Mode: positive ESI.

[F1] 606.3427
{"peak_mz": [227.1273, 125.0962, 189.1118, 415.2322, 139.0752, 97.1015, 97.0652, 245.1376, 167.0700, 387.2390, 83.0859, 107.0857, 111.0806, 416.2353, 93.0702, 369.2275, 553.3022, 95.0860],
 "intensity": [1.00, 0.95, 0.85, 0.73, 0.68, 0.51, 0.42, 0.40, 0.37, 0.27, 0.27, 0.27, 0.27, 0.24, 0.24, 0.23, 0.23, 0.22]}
Ranked ion formulas (unconfirmed): C36H48NO7+ 0.56. Assuming C36H48NO7+: fragment formulas: 387.2390 C20H35O7+, 369.2275 C20H33O6+, 245.1376 C12H21O5+, 227.1273 C12H19O4+, 189.1118 C9H17O4+, 167.0700 C9H11O3+, 139.0752 C8H11O2+, 111.0806 C7H11O+, 107.0857 C8H11+, 97.1015 C7H13+, 97.0652 C6H9O+, 95.0860 C7H11+, 93.0702 C7H9+, 83.0859 C6H11+. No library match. tR 263 s.

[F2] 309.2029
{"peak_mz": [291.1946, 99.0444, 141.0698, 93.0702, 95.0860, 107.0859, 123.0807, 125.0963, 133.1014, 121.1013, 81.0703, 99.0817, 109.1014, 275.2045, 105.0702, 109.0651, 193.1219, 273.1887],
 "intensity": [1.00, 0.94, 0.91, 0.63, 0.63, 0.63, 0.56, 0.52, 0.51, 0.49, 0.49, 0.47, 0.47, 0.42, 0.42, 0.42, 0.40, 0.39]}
Small ions: 109.1014 C8H13+, 109.0651 C7H9O+, 107.0859 C8H11+, 105.0702 C8H9+, 99.0444 C5H7O2+, 95.0860 C7H11+, 93.0702 C7H9+, 81.0703 C6H9+. No confident formula. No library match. tR 263 s.

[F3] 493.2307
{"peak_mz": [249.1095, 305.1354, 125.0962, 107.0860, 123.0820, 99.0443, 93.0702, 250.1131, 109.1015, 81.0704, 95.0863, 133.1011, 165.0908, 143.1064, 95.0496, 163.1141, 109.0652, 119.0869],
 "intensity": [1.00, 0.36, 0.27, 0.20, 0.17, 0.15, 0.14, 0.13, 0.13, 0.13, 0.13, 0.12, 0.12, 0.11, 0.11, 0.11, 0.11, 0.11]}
Small ions: 133.1011 C10H13+, 109.1015 C8H13+, 109.0652 C7H9O+, 107.0860 C8H11+, 99.0443 C5H7O2+, 95.0496 C6H7O+, 93.0702 C7H9+, 81.0704 C6H9+. No confident formula. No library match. tR 264 s.

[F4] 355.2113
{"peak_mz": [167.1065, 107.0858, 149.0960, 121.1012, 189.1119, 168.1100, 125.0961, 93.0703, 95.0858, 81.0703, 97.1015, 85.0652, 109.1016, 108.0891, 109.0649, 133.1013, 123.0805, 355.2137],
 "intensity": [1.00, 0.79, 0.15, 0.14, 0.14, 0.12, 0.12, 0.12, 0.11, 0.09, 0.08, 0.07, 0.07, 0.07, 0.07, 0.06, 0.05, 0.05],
 "ion": ["C10H15O2+", "C8H11+", "C10H13O+", "C9H13+", "C9H17O4+", "", "", "C7H9+", "C7H11+", "C6H9+", "C7H13+", "C5H9O+", "C8H13+", "", "C7H9O+", "C10H13+", "C8H11O+", "C19H31O6+ (precursor)"]}
C19H31O6+; most likely C19H30O6 as [M+H]+. No structure assigned. Confidence 0.86. tR 265 s.

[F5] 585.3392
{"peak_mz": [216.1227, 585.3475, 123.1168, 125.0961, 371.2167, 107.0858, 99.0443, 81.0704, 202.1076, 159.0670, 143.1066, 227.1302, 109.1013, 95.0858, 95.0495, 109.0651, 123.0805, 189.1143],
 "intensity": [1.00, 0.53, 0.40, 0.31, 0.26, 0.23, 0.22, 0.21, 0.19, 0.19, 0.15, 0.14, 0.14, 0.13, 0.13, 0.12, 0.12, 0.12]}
Small ions: 143.1066 C8H15O2+, 123.1168 C9H15+, 123.0805 C8H11O+, 109.1013 C8H13+, 109.0651 C7H9O+, 107.0858 C8H11+, 99.0443 C5H7O2+, 95.0858 C7H11+, 95.0495 C6H7O+, 81.0704 C6H9+. No confident formula. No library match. tR 265 s.

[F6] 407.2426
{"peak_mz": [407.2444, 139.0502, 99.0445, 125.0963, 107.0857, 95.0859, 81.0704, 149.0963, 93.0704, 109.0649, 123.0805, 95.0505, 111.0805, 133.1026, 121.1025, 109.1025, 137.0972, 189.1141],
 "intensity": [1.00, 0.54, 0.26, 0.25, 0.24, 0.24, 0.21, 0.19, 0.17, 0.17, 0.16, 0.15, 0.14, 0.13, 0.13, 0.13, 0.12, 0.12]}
Best ion formula, uncertain: C23H35O6+. A better scan would help confirm this. tR 264 s.

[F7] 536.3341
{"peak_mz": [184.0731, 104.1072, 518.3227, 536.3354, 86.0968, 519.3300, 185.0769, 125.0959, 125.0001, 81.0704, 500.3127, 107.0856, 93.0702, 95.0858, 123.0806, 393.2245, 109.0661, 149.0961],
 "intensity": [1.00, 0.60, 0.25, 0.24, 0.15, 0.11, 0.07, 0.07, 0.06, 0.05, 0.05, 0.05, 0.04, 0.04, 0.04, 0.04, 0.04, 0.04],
 "ion": ["C5H15NO4P+", "C5H14NO+", "C26H49NO7P+ (loss of H2O)", "C26H51NO8P+ (precursor)", "C5H12N+", "", "", "", "C2H6O4P+", "C6H9+", "C26H47NO6P+ (loss of 2 H2O)", "C8H11+", "C7H9+", "C7H11+", "C8H11O+", "", "", ""]}
A weak lead: LPC 18:2;O, C26H50NO8P, [M+H]+. Confidence 0.80. tR 265 s.

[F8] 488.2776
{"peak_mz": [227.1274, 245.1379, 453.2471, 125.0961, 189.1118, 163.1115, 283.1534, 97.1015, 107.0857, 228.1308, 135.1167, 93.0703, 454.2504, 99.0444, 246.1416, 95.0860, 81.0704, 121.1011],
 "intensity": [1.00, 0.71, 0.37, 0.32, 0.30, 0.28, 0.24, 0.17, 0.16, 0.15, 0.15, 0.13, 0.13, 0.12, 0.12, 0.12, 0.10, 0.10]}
Small ions: 135.1167 C10H15+, 121.1011 C9H13+, 107.0857 C8H11+, 99.0444 C5H7O2+, 97.1015 C7H13+, 95.0860 C7H11+, 93.0703 C7H9+, 81.0704 C6H9+. No confident formula. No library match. tR 264 s.

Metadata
Listed for the study as a whole: Homo sapiens, environmental samples
Acquired on: Orbitrap (Q-Exactive)
Study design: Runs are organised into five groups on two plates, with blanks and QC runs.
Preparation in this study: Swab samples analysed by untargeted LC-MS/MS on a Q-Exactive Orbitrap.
Run details: material: swab
Repository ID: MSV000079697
